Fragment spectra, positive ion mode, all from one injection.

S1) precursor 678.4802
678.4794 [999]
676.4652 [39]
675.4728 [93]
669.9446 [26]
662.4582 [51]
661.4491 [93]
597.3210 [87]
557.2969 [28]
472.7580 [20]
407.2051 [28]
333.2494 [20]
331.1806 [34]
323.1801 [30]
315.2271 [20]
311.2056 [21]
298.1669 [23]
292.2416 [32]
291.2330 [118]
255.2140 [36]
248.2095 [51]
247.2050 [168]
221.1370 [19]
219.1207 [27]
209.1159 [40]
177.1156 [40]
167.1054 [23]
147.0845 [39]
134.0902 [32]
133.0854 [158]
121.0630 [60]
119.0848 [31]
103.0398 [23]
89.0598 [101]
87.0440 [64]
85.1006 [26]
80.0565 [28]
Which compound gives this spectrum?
[M+NH4]+ of C35H64O11; a weak lead is CCCCCCCCCc1ccc(OCCOCCOCCOCCOCCOCCOCCOCCOCCOCCO)cc1 or something close to it. (p = 0.51). Retention 6.4 min.
Peaks:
  85.1006 = C6H13+
  87.0440 = C4H7O2+
  89.0598 = C4H9O2+
  119.0848 = C9H11+
  133.0854 = C6H13O3+
  167.1054 = C10H15O2+
  209.1159 = C12H17O3+
  221.1370 = C10H21O5+
  247.2050 = C17H27O+
  291.2330 = C19H31O2+
  311.2056 = C14H31O7+
  323.1801 = C25H23+
  661.4491 = C35H65O11+
  678.4794 = C35H68NO11+ (precursor)
Possible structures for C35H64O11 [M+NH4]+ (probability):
  34% CCCCCCCCCc1ccc(OCCOCCOCCOCCOCCOCCOCCOCCOCCOCCO)cc1
  6% CC(C)C(C)CC(C)(C)c1ccc(OCCOCCOCCOCCOCCOCCOCCOCCOCCOCCO)cc1
  5% CC(C)CC(C)CC(C)c1ccc(OCCOCCOCCOCCOCCOCCOCCOCCOCCOCCO)cc1
  5% CC(C)CCCCCCc1ccc(OCCOCCOCCOCCOCCOCCOCCOCCOCCOCCO)cc1
  5% CCCCCCC(C)(C)c1ccc(OCCOCCOCCOCCOCCOCCOCCOCCOCCOCCO)cc1
  45% other

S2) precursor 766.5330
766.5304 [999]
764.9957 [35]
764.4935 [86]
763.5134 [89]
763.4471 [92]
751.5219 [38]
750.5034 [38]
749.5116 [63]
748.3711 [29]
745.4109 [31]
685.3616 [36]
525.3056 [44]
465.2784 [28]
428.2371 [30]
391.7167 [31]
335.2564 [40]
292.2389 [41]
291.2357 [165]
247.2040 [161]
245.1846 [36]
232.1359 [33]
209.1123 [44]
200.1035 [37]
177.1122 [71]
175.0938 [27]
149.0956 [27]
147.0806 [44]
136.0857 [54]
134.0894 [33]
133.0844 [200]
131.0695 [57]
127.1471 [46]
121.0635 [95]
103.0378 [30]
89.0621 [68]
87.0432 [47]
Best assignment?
Best ion formula, uncertain: C39H76NO13+. Retention 6.4 min.

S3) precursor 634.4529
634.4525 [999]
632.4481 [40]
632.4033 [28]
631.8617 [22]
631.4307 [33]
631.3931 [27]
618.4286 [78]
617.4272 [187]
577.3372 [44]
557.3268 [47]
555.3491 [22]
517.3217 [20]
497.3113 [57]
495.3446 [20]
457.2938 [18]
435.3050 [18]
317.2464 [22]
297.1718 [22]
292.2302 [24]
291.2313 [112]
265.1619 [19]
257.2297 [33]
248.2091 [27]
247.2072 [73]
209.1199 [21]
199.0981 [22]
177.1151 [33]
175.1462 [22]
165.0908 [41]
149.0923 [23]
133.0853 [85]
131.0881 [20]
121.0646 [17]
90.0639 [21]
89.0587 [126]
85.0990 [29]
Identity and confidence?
Tentatively Nonoxynol-9, CCCCCCCCCc1ccc(OCCOCCOCCOCCOCCOCCOCCOCCOCCO)cc1 (C33H60O10, [M+NH4]+). Class: Phenol ethers. (p = 0.58). Retention 6.4 min.
Peaks:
  89.0587 = C4H9O2+
  121.0646 = C8H9O+
  133.0853 = C6H13O3+
  165.0908 = C10H13O2+
  177.1151 = C11H15NO+•
  199.0981 = C13H13NO+•
  209.1199 = C15H15N+•
  291.2313 = C19H31O2+
  297.1718 = C19H23NO2+•
  317.2464 = C21H33O2+
  517.3217 = C26H47NO9+•
  617.4272 = C33H61O10+
Possible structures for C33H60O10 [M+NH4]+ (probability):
  58% Nonoxynol-9, CCCCCCCCCc1ccc(OCCOCCOCCOCCOCCOCCOCCOCCOCCO)cc1
  42% other

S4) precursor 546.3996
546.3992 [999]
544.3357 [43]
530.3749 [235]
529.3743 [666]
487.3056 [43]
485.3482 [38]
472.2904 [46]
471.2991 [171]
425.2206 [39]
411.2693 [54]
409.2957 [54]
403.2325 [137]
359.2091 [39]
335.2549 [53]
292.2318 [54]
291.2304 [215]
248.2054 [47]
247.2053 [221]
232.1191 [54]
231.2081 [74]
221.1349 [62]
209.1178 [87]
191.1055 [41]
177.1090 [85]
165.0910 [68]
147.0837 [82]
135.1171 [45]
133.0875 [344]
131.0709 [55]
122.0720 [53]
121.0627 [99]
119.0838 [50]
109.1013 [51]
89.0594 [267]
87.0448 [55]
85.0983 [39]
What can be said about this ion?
Best ion formula, uncertain: C29H56NO8+. (p = 0.89). Retention 6.4 min.
Peaks:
  87.0448 = C4H7O2+
  109.1013 = C8H13+
  131.0709 = C6H11O3+
  135.1171 = C10H15+
  165.0910 = C10H13O2+
  191.1055 = C12H15O2+
  209.1178 = C12H17O3+
  247.2053 = C17H27O+
  291.2304 = C19H31O2+
  403.2325 = C20H35O8+
  485.3482 = C27H49O7+
  529.3743 = C29H53O8+
  546.3992 = C29H56NO8+ (precursor)

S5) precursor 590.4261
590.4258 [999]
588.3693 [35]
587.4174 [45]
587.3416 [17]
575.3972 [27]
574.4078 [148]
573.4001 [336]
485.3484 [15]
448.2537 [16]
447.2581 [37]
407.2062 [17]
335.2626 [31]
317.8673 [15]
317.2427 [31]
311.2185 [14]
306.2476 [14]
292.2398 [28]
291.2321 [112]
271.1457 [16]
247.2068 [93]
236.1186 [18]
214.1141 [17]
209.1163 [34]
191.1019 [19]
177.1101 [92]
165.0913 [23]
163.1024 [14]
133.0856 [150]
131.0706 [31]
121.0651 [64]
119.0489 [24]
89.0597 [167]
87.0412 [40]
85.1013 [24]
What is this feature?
[M+NH4]+ of C31H56O9; a weak lead is CCCCCCCCCc1ccc(OCCOCCOCCOCCOCCOCCOCCOCCO)cc1 or something close to it. (p = 0.50). Retention 6.4 min.
Peaks:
  85.1013 = C6H13+
  119.0489 = C8H7O+
  121.0651 = C8H9O+
  131.0706 = C6H11O3+
  165.0913 = C10H13O2+
  209.1163 = C12H17O3+
  291.2321 = C19H31O2+
  447.2581 = C22H39O9+
  448.2537 = C21H38NO9+
  573.4001 = C31H57O9+
  590.4258 = C31H60NO9+ (precursor)
Possible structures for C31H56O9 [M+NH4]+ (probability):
  19% CCCCCCC(C)(C)c1ccc(OCCOCCOCCOCCOCCOCCOCCOCCO)cc1
  18% CCCCCCCCCc1ccc(OCCOCCOCCOCCOCCOCCOCCOCCO)cc1
  63% other

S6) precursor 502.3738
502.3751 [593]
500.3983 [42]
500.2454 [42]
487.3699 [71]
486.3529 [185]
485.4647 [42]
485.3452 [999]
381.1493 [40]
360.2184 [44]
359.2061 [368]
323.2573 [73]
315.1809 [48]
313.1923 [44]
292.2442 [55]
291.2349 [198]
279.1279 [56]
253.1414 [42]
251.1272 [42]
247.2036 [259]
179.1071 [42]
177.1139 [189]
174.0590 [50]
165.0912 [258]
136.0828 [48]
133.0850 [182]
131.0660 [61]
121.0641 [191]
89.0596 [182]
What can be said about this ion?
Ion C27H52NO7+, likely [M+NH4]+ of C27H48O7; structure open. Class: Benzene and substituted derivatives. (p = 0.85). Retention 6.4 min.
Peaks:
  121.0641 = C8H9O+
  165.0912 = C10H13O2+
  179.1071 = C11H15O2+
  247.2036 = C17H27O+
  251.1272 = C14H19O4+
  253.1414 = C14H21O4+
  315.1809 = C16H27O6+
  323.2573 = C20H35O3+
  359.2061 = C18H31O7+
  485.3452 = C27H49O7+
  502.3751 = C27H52NO7+ (precursor)
Possible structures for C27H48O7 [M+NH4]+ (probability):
  13% CCCCCCC(C)(C)c1ccc(OCCOCCOCCOCCOCCOCCO)cc1
  12% CCCCCCCCCc1ccc(OCCOCCOCCOCCOCCOCCO)cc1
  75% other

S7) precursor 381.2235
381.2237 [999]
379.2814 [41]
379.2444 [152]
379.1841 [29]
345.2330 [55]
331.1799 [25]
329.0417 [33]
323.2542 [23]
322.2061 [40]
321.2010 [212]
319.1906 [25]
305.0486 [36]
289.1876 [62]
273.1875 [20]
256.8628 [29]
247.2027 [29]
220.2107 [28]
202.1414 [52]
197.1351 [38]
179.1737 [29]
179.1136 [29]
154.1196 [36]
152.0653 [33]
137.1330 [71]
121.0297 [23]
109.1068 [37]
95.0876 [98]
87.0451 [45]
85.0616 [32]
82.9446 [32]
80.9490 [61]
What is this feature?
Best ion formula, uncertain: C19H34NaO6+. A better scan would help confirm this. Retention 6.5 min.

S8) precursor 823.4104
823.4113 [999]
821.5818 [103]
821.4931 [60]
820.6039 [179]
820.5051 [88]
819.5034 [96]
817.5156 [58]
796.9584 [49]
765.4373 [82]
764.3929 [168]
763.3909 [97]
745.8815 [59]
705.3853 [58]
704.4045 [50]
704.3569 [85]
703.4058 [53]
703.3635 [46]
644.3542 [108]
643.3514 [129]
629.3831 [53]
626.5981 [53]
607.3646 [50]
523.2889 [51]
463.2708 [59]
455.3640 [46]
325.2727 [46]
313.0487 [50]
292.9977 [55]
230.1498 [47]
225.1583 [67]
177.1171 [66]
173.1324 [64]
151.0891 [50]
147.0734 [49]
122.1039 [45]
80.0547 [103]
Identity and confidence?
Best ion formula, uncertain: C40H64NaO16+. A better scan would help confirm this. Retention 6.5 min.

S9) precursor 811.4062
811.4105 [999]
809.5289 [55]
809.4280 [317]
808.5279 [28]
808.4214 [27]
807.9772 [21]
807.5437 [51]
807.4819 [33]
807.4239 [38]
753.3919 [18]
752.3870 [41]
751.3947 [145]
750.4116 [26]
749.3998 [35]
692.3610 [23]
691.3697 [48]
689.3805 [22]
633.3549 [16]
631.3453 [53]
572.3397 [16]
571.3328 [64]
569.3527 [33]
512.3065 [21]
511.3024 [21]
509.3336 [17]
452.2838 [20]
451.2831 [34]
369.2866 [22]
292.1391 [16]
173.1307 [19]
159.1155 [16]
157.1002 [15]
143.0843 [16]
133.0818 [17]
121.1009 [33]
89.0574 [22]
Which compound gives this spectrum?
Best ion formula, uncertain: C39H64NaO16+. A better scan would help confirm this. Retention 6.5 min.

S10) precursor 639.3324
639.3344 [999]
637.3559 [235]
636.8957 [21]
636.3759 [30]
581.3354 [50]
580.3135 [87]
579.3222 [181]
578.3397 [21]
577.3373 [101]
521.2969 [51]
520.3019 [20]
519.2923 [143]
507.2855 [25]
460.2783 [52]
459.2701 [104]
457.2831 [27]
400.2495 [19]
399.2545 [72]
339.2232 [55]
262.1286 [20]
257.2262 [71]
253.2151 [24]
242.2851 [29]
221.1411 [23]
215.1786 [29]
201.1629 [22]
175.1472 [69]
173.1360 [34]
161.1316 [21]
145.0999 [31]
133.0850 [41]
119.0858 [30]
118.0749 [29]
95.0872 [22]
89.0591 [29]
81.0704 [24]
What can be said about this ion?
Best ion formula, uncertain: C31H52NaO12+. A better scan would help confirm this. Retention 6.5 min.

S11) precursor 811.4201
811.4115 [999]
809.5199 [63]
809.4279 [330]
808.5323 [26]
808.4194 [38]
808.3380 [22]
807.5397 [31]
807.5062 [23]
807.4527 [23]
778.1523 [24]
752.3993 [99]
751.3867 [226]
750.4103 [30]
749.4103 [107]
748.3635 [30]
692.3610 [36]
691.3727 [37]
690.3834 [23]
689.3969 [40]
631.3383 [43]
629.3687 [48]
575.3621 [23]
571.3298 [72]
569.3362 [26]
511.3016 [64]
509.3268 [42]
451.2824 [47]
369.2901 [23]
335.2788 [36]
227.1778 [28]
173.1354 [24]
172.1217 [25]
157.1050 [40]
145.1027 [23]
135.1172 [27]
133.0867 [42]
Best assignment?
Small ions: 135.1172 C10H15+, 133.0867 C6H13O3+. Retention 6.5 min.

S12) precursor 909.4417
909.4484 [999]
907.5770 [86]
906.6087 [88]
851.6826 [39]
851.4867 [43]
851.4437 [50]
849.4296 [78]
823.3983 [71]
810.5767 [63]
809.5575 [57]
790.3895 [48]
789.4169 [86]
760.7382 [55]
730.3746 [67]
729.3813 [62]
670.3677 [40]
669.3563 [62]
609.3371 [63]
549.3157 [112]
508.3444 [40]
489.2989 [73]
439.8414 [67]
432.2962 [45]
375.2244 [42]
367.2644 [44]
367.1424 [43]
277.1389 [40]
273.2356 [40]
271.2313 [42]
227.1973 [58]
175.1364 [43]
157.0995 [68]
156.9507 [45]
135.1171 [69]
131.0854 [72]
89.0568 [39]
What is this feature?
Best ion formula, uncertain: C44H70NaO18+. A better scan would help confirm this. Retention 6.5 min.

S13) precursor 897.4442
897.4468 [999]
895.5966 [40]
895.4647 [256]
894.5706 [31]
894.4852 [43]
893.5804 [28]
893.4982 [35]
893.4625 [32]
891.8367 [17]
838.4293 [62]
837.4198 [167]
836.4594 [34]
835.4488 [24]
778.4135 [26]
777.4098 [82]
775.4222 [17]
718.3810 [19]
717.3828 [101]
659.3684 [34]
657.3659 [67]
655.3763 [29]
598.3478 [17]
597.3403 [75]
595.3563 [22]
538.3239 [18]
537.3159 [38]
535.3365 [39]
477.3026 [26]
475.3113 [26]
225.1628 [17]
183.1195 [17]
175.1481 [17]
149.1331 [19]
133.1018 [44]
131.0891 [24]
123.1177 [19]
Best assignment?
Best ion formula, uncertain: C43H70NaO18+. A better scan would help confirm this. Retention 6.5 min.

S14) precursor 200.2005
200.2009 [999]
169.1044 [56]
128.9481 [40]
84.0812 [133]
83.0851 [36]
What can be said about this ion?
Ion C12H26NO+, likely [M+H]+ of C12H25NO; structure open. (p = 0.89). Retention 6.5 min.
Peaks:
  83.0851 = C6H11+
  84.0812 = C5H10N+
  200.2009 = C12H26NO+ (precursor)
Possible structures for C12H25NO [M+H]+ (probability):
  8% 8-pyrrolidin-1-yloctan-1-ol, OCCCCCCCCN1CCCC1
  4% 2,4-dimethyl-1-piperidin-2-ylpentan-2-ol, CC(C)CC(C)(O)CC1CCCCN1
  88% other

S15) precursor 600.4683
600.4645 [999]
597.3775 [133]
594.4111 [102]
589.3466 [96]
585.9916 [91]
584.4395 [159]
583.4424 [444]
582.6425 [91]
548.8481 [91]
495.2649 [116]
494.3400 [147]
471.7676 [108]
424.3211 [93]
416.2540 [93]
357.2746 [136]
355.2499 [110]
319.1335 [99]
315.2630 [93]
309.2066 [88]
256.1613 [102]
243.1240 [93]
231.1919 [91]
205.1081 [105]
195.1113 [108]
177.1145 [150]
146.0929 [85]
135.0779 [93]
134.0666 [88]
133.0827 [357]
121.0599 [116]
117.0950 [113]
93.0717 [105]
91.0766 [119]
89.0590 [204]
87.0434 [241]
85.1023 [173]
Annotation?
Ion formula C30H66NO10+; adduct and structure open. Retention 6.6 min.

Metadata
Organism or sample type: Homo sapiens
Acquired on: maXis
Study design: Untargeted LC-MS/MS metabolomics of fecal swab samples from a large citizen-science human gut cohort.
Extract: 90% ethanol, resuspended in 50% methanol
Material: feces
Data set: AmericanGut3K dataset
Keywords: Fecal
Accession: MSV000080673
